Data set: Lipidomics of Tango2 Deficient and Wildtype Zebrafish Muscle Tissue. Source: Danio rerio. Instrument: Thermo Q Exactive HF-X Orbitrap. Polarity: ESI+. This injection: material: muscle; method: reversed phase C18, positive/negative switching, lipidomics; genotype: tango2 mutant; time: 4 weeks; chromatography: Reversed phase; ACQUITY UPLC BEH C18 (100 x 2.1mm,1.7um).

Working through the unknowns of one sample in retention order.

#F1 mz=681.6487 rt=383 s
# LARGE (>10%)
67.0550 [C5H7+],69.0706 [C5H9+],81.0706 [C6H9+],83.0862 [C6H11+],93.0705 [C7H9+],95.0862 [C7H11+],97.1018 [C7H13+],105.0704 [C8H9+],107.0860 [C8H11+],109.1017 [C8H13+],119.0858 [C9H11+],121.1017 [C9H13+],123.1172 [C9H15+],133.1014 [C10H13+],135.1170 [C10H15+],145.1014 [C11H13+],147.1170 [C11H15+],149.1327 [C11H17+],159.1171 [C12H15+],161.1327 [C12H17+],171.1170 [C13H15+],173.1328 [C13H17+],185.1327 [C14H17+],187.1486 [C14H19+],199.1486 [C15H19+],213.1641 [C16H21+],227.1796 [C17H23+],241.1957 [C18H25+],253.1954 [C19H25+],255.2110 [C19H27+],381.3150,381.3831,569.4928,663.5723
# SMALL (<10%)
131.0857 [C10H11+],201.1640 [C15H21+]
C42H85N2O4+; most likely C42H84N2O4 as [M+H]+. No structure assigned. A better scan would help confirm this. (p = 0.72) The spectrum may be mixed.
Possible structures for C42H84N2O4 [M+H]+ (probability): CCCCCCC(O)CCCCCCCCCCC(=O)NCCCCCCNC(=O)CCCCCCCCCCC(O)CCCCCC: 15%; something else: 85%

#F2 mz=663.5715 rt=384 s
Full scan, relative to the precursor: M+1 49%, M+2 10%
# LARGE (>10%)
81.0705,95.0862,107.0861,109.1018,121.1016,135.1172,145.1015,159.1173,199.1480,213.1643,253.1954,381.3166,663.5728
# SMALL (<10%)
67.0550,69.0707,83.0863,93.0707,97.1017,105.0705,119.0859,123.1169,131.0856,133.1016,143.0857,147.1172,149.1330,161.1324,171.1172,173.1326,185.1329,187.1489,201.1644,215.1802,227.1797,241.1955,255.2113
Formula candidates: C45H75O3+, score 0.82. Assuming C45H75O3+: peaks explained: 381.3166 C27H41O+, 255.2113 C19H27+, 253.1954 C19H25+, 241.1955 C18H25+, 227.1797 C17H23+, 215.1802 C16H23+, 213.1643 C16H21+, 201.1644 C15H21+, 187.1489 C14H19+, 185.1329 C14H17+, 173.1326 C13H17+, 171.1172 C13H15+, 161.1324 C12H17+, 159.1173 C12H15+, 149.1330 C11H17+, 147.1172 C11H15+, 145.1015 C11H13+, 143.0857 C11H11+, 135.1172 C10H15+, 133.1016 C10H13+, 131.0856 C10H11+, 123.1169 C9H15+, 121.1016 C9H13+, 119.0859 C9H11+, 109.1018 C8H13+, 107.0861 C8H11+, 105.0705 C8H9+, 97.1017 C7H13+, 95.0862 C7H11+, 93.0707 C7H9+, 83.0863 C6H11+, 81.0705 C6H9+, 69.0707 C5H9+, 67.0550 C5H7+. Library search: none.

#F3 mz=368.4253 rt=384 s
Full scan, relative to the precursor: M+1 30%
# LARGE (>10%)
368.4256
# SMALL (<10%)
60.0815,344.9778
Best ion formula, uncertain: C25H54N+.

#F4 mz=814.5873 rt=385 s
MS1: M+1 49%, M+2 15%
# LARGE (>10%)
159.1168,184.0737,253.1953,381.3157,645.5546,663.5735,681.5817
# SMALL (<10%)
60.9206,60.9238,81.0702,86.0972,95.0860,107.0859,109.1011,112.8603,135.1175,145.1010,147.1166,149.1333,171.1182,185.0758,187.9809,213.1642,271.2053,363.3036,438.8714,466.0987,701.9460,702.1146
Best ion formula, uncertain: C45H83NO9P+. What was isolated is the M+2 isotope of that ion.

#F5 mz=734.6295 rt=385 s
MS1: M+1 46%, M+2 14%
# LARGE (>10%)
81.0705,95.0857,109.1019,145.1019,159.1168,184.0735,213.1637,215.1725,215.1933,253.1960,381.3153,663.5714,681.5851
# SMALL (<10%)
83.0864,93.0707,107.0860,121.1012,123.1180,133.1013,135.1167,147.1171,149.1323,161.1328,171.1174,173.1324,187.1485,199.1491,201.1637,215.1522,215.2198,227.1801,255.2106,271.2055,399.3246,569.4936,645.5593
C45H84NO6+; most likely C45H80O6 as [M+NH4]+. No structure assigned.

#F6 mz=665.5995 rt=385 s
# LARGE (>10%)
81.0706 [C6H9+],95.0862 [C7H11+],105.0704 [C8H9+],109.1016 [C8H13+],117.0703 [C9H9+],131.0857 [C10H11+],145.1014 [C11H13+],159.1177 [C12H15+],355.2997,384.3264 [C26H42NO+],401.3524
# SMALL (<10%)
67.0549 [C5H7+],69.0706 [C5H9+],83.0861 [C6H11+],93.0707 [C7H9+],97.1018 [C7H13+],107.0862 [C8H11+],119.0860 [C9H11+],121.1015 [C9H13+],123.1176 [C9H15+],133.1017 [C10H13+],135.1174 [C10H15+],143.0860 [C11H11+],146.1054,147.1175 [C11H15+],157.1021 [C12H13+],160.1212,171.1178 [C13H15+],173.1331 [C13H17+],187.1487 [C14H19+],199.1492 [C15H19+],213.1646 [C16H21+],253.1957 [C19H25+],254.2001,367.3013 [C26H39O+],521.2474
Best ion formula, uncertain: C44H77N2O2+. (p = 0.53) The spectrum may be mixed.
Possible structures for C44H76N2O2 [M+H]+ (probability): CCCCCCCCC=CCCCCCCCC(=O)NCc1cccc(CNC(=O)CCCCCCCC=CCCCCCCCC)c1: 10%; CCCCCCCCC=CCCCCCCCC(=O)NCc1ccc(CNC(=O)CCCCCCCC=CCCCCCCCC)cc1: 5%; something else: 85%

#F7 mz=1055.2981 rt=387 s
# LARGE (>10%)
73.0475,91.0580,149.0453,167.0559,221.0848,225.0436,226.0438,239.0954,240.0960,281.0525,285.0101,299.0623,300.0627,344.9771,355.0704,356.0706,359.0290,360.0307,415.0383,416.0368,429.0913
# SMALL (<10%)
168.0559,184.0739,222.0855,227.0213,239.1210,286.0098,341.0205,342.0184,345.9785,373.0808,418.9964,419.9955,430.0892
Low-mass fragments fit 168.0559 C10H6N3+, 149.0453 C5H9O5+. No formula scored well. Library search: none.

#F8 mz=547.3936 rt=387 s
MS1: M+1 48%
# LARGE (>10%)
133.0651 [C9H9O+],199.1486 [C15H19+],203.1434 [C14H19O+],215.1436 [C15H19O+],269.0372,547.3951 [precursor]
# SMALL (<10%)
69.0706 [C5H9+],81.0706 [C6H9+],95.0862 [C7H11+],111.0446,119.0858 [C9H11+],121.1017 [C9H13+],133.1014 [C10H13+],139.1117 [C9H15O+],145.1015 [C11H13+],147.1170 [C11H15+],157.1016 [C12H13+],171.1168 [C13H15+],173.1331 [C13H17+],183.1179 [C14H15+],185.1335 [C14H17+],187.1486 [C14H19+],191.1436 [C13H19O+],197.1331 [C15H17+],209.1326 [C16H17+],211.1489 [C16H19+],221.1330 [C17H17+],223.1488 [C17H19+],237.1640 [C18H21+],239.1800 [C18H23+],251.1800 [C19H23+],265.1960 [C20H25+],277.1956 [C21H25+],279.2122 [C21H27+],329.2263,343.2423 [C26H31+]
C40H51O+; most likely C40H50O as [M+H]+. No structure assigned. Likely class: Prenol lipids. (p = 0.74)

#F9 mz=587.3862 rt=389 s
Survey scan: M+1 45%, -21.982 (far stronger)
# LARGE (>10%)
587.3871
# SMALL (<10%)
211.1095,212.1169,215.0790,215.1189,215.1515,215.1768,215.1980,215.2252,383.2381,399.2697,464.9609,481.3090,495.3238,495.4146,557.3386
The ion is C40H52NaO2+. Another ion of the same compound would help confirm this.

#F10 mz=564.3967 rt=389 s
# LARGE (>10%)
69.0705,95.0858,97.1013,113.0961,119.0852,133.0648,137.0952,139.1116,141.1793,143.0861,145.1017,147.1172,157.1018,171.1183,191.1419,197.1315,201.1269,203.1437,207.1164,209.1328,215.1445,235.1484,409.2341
Low-mass fragments fit 157.1018 C12H13+, 147.1172 C11H15+, 145.1017 C11H13+, 143.0861 C11H11+, 97.1013 C7H13+, 95.0858 C7H11+, 69.0705 C5H9+. No formula scored well. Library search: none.

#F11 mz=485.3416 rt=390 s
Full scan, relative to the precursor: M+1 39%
# LARGE (>10%)
69.0706 [C5H9+],93.0706 [C7H9+],95.0862 [C7H11+],107.0859 [C8H11+],113.0969 [C7H13O+],119.0858 [C9H11+],121.1018 [C9H13+],133.0651 [C9H9O+],133.1015 [C10H13+],137.0965 [C9H13O+],139.1117 [C9H15O+],147.0804 [C10H11O+],147.1173 [C11H15+],157.1017 [C12H13+],171.1168 [C13H15+],173.1327 [C13H17+],185.1328 [C14H17+],191.1436 [C13H19O+],203.1435 [C14H19O+],215.1436 [C15H19O+],217.1592 [C15H21O+],269.1925,281.1911 [C20H25O+],295.2061 [C21H27O+],333.2214,467.3271,485.3418 [precursor]
# SMALL (<10%)
105.0704 [C8H9+],109.1017 [C8H13+],121.0652 [C8H9O+],143.0858 [C11H11+],145.1020 [C11H13+],209.1335 [C16H17+],221.1324,225.1278 [C16H17O+],347.2382 [C25H31O+]
C34H45O2+; most likely C34H44O2 as [M+H]+. No structure assigned. (p = 0.80).
Possible structures for C34H44O2 [M+H]+ (probability): CC(C=CC1=C(C)C(=O)CCC1(C)C)=CC=CC=CC=CC=C(C)C=CC1=C(C)C(=O)CCC1(C)C (in silico): 9%; CCC(=O)C=CC(C)=CC=CC(C)=CC=CC=C(C)C=CC=C(C)C=CC1=C(C)C(=O)CCC1(C)C (in silico): 5%; Tangeraxanthin, CC(=O)C=CC=C(C)C=CC=C(C)C=CC=CC(C)=CC=CC(C)=CC=C1C(C)=CC(O)CC1(C)C: 3%; something else: 83%

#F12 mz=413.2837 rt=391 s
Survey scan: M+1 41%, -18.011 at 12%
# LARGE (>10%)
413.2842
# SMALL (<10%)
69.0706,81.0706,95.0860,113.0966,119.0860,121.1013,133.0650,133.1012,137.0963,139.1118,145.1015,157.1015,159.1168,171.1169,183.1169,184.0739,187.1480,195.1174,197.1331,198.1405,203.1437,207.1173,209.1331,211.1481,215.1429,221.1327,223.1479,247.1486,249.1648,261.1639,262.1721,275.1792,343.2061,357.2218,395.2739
Precursor loses H2O to 395.2739, C4H8 to 357.2218. Low-mass fragments fit 157.1015 C12H13+, 145.1015 C11H13+, 137.0963 C9H13O+, 121.1013 C9H13+, 119.0860 C9H11+, 113.0966 C7H13O+, 95.0860 C7H11+, 81.0706 C6H9+, 69.0706 C5H9+. No formula scored well. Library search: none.

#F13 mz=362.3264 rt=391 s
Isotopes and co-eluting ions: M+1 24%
# LARGE (>10%)
120.1023 [C5H14NO2+],133.0650,159.1171 [C12H15+],362.3269 [precursor]
# SMALL (<10%)
69.0706 [C5H9+],81.0705 [C6H9+],93.0705 [C7H9+],95.0861 [C7H11+],102.0919 [C5H12NO+],105.0705 [C8H9+],107.0860 [C8H11+],109.1016 [C8H13+],113.0965 [C7H13O+],119.0859 [C9H11+],121.1014 [C9H13+],131.0859 [C10H11+],133.1014 [C10H13+],137.0962 [C9H13O+],139.1120 [C9H15O+],145.1012 [C11H13+],147.1172 [C11H15+],157.1013,169.1010,171.1170,173.1326 [C13H17+],183.1172,185.1324,191.1432 [C13H19O+],197.1330,203.1434,211.1483,212.1562,215.1438,217.1594,225.1644,293.1896
C20H44NO4+; most likely C20H44NO4 as [M]+. No structure assigned. Likely class: Organonitrogen compounds. A better scan would help confirm this. (p = 0.89).
Possible structures for C20H44NO4 [M]+ (probability): CCCCCCCCCCCCOCC(O)C[N+](C)(CCO)CCO: 34%; something else: 66%

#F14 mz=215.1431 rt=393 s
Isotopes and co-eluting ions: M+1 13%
# LARGE (>10%)
187.1485 [C14H19+ (CO lost)],215.1434 [precursor]
# SMALL (<10%)
133.1014 [C10H13+ (C5H6O lost)],145.0652 [C10H9O+ (C5H10 lost)],145.1014 [C11H13+ (C4H6O lost)],157.1013 [C12H13+ (C3H6O lost)],159.0809 [C11H11O+ (C4H8 lost)],159.1169 [C12H15+ (C3H4O lost)],171.1172 [C13H15+ (C2H4O lost)],172.1248 [C13H16+•],173.0964 [C12H13O+ (C3H6 lost)],173.1326 [C13H17+ (C2H2O lost)],187.1128 [C13H15O+ (C2H4 lost)],197.1329 [C15H17+ (H2O lost)],200.1201 [C14H16O+•]
Best ion formula, uncertain: C15H19O+. This spectrum alone may not be enough to confirm it. (p = 0.84)

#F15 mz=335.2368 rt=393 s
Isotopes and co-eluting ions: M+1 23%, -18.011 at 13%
# LARGE (>10%)
69.0707 [C5H9+],133.0652 [C9H9O+],145.1014 [C11H13+],197.1329 [C15H17+],295.1185,315.1246,335.2370 [precursor]
# SMALL (<10%)
81.0705 [C6H9+],93.0704 [C7H9+],95.0861 [C7H11+],105.0702 [C8H9+],107.0860 [C8H11+],109.1015 [C8H13+],113.0967 [C7H13O+],119.0859 [C9H11+],121.0649 [C8H9O+],121.1017 [C9H13+],131.0858 [C10H11+],133.1017 [C10H13+],137.0965 [C9H13O+],147.1172 [C11H15+],157.1015 [C12H13+],159.1170 [C12H15+],171.1171 [C13H15+],173.1328 [C13H17+],183.1173 [C14H15+],185.1331 [C14H17+],191.1441 [C13H19O+],195.1177 [C15H15+],203.1433 [C14H19O+],223.1491 [C17H19+],237.1640 [C18H21+ (C6H10O lost)],261.1643 [C20H21+ (C4H10O lost)],265.1596 [C19H21O+ (C5H10 lost)],279.1751 [C20H23O+ (C4H8 lost)],317.2265
Best ion formula, uncertain: C24H31O+. This spectrum alone may not be enough to confirm it. (p = 0.53)
